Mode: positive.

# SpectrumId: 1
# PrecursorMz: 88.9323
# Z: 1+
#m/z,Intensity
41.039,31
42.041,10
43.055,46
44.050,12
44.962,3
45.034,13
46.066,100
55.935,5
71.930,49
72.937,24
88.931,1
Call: Reads as iron adduct ion (FeHO2+). Confidence 0.97.

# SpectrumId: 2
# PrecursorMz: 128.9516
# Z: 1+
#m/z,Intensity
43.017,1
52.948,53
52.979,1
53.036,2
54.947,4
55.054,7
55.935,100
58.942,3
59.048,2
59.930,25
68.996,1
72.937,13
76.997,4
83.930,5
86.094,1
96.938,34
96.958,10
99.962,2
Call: Likely inorganic or metal-containing ion. Confidence 0.80.

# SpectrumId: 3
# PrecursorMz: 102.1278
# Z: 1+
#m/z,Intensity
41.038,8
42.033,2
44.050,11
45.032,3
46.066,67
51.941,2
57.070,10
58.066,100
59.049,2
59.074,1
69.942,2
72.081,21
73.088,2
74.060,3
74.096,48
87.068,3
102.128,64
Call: Likely Triethylamine, CCN(CC)CC (C6H15N, [M+H]+). Likely class: Organonitrogen compounds. Confidence 0.80.
Chance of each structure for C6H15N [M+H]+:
- 0.80 Triethylamine, CCN(CC)CC
- 0.20 something else
Fragment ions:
- 41.038: C3H5+ loss of C3H11N
- 44.050: C2H6N+ loss of C4H10
- 46.066: C2H8N+ loss of C4H8
- 57.070: C4H9+ loss of C2H7N
- 58.066: C3H8N+ loss of C3H8
- 72.081: C4H10N+ loss of C2H6
- 74.096: C4H12N+ loss of C2H4
- 102.128: precursor

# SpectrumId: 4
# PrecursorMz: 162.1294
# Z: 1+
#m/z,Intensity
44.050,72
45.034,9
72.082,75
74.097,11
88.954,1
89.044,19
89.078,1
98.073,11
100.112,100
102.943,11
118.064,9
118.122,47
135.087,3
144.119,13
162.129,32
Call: Precursor loses H2O to 144.119. Small ions: 100.112 C6H14N+, 74.097 C4H12N+, 44.050 C2H6N+.

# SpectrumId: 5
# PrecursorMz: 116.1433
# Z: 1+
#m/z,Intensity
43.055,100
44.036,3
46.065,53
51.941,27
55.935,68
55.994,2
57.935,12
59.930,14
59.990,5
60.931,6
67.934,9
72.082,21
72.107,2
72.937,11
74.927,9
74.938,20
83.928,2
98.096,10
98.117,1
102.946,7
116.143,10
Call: Likely formula C7H17N ([M+H]+, ion C7H18N+).

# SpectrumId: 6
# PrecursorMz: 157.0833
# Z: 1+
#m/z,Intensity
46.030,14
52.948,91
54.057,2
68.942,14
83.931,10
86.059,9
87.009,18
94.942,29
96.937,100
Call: Likely inorganic or metal-containing ion. Confidence 0.80.

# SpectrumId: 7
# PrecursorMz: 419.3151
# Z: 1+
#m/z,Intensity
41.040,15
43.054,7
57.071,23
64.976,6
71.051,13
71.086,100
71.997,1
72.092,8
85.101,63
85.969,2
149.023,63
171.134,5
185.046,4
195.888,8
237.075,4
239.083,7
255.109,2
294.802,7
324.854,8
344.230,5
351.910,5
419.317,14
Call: Tentative composition C26H43O4+. This spectrum alone may not be enough to confirm it. Confidence 0.65.
Chance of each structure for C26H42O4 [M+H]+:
- 0.19 Diisononyl phthalate, CC(C)CCCCCCOC(=O)c1ccccc1C(=O)OCCCCCCC(C)C
- 0.15 Maxacalcitol, C=C1C(=CC=C2CCCC3(C)C2CCC3C(C)OCCC(C)(C)O)CC(O)CC1O
- 0.06 Bis(3,5,5-trimethylhexyl) phthalate, CC(CCOC(=O)c1ccccc1C(=O)OCCC(C)CC(C)(C)C)CC(C)(C)C
- 0.04 Dinonyl phthalate, CCCCCCCCCOC(=O)c1ccccc1C(=O)OCCCCCCCCC
- 0.56 something else
Fragment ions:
- 43.054: C3H7+
- 71.086: C5H11+
- 85.101: C6H13+
- 149.023: C8H5O3+
- 419.317: precursor

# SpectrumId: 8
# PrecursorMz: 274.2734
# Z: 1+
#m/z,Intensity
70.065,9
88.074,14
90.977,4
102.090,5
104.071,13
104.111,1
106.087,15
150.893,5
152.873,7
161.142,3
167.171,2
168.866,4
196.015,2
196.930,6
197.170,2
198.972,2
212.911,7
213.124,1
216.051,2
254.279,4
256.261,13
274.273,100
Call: Composition C16H36NO2+; not identified further.

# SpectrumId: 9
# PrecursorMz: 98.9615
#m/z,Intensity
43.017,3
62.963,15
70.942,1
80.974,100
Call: Likely inorganic or metal-containing ion. Confidence 0.80.

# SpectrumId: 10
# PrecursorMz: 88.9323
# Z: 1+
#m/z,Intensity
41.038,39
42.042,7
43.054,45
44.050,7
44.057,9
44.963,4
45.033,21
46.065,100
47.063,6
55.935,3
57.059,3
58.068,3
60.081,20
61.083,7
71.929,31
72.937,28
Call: Reads as iron adduct ion (FeHO2+). Confidence 0.97.

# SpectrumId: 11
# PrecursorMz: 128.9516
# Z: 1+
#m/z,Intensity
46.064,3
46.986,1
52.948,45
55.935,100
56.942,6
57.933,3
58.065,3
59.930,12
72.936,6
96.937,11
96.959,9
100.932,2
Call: Likely inorganic or metal-containing ion. Confidence 0.80.

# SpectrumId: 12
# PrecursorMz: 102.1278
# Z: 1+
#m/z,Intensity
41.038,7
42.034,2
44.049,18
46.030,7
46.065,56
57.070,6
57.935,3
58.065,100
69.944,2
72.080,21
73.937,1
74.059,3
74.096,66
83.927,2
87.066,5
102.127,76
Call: Likely Triethylamine, CCN(CC)CC (C6H15N, [M+H]+). Confidence 0.80.
Chance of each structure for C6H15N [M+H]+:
- 0.80 Triethylamine, CCN(CC)CC
- 0.20 something else
Fragment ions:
- 41.038: C3H5+ loss of C3H11N
- 44.049: C2H6N+ loss of C4H10
- 46.065: C2H8N+ loss of C4H8
- 57.070: C4H9+ loss of C2H7N
- 58.065: C3H8N+ loss of C3H8
- 72.080: C4H10N+ loss of C2H6
- 74.096: C4H12N+ loss of C2H4
- 102.127: precursor

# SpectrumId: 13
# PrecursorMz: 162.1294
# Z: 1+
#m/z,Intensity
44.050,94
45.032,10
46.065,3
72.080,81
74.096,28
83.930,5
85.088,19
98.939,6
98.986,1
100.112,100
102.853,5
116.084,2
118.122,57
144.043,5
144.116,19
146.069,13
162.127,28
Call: Small ions: 100.112 C6H14N+, 74.096 C4H12N+, 72.080 C4H10N+, 44.050 C2H6N+.

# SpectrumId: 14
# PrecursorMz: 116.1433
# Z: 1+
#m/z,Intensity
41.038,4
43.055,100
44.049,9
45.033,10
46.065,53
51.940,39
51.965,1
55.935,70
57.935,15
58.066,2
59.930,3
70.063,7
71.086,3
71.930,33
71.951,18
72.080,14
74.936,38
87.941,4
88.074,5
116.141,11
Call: Likely formula C7H17N ([M+H]+, ion C7H18N+). Some main peaks are unassigned, so the spectrum may be mixed.

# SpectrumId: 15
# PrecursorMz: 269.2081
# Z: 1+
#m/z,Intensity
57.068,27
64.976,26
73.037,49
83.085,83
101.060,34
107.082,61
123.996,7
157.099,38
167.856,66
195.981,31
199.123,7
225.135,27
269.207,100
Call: Tentative composition C14H30NaO3+.

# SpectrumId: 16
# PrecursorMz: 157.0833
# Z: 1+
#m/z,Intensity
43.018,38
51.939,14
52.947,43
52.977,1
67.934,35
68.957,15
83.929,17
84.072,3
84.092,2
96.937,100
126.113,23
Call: Likely inorganic or metal-containing ion. Confidence 0.80.

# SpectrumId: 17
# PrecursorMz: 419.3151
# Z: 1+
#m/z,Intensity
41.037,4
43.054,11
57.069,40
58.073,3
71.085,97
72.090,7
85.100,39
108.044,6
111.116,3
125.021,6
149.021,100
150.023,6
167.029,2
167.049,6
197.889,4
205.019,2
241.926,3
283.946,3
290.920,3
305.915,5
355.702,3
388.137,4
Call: Tentative composition C26H43O4+. This spectrum alone may not be enough to confirm it. Confidence 0.77.
Fragment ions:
- 43.054: C3H7+
- 57.069: C4H9+
- 71.085: C5H11+
- 85.100: C6H13+
- 167.049: C12H7O+

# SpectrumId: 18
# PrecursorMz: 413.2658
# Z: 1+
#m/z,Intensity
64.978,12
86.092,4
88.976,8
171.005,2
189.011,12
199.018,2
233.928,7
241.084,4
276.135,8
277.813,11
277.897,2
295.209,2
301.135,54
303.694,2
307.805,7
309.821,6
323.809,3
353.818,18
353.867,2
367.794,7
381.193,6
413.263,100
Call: Composition C24H38NaO4+; not identified further.

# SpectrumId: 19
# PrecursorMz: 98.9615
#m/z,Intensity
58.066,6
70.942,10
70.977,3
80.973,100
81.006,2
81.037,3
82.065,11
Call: Likely inorganic or metal-containing ion. Confidence 0.80.

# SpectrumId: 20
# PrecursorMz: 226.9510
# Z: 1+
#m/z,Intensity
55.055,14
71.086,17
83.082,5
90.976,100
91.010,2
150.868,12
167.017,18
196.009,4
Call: Unassigned.

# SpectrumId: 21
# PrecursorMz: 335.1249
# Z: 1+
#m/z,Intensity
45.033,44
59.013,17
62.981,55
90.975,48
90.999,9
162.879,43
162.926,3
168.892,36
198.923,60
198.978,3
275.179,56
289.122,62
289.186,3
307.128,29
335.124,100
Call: Small ions: 59.013 C2H3O2+, 45.033 C2H5O+.

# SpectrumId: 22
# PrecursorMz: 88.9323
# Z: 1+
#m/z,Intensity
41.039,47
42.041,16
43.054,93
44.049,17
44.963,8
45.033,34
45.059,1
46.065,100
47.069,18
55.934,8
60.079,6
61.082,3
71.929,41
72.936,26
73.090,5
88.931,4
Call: Reads as iron adduct ion (FeHO2+). Confidence 0.97.

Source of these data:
Organism or sample type: Homo sapiens
Mass spectrometer: 6545 Q-TOF LC/MS
Study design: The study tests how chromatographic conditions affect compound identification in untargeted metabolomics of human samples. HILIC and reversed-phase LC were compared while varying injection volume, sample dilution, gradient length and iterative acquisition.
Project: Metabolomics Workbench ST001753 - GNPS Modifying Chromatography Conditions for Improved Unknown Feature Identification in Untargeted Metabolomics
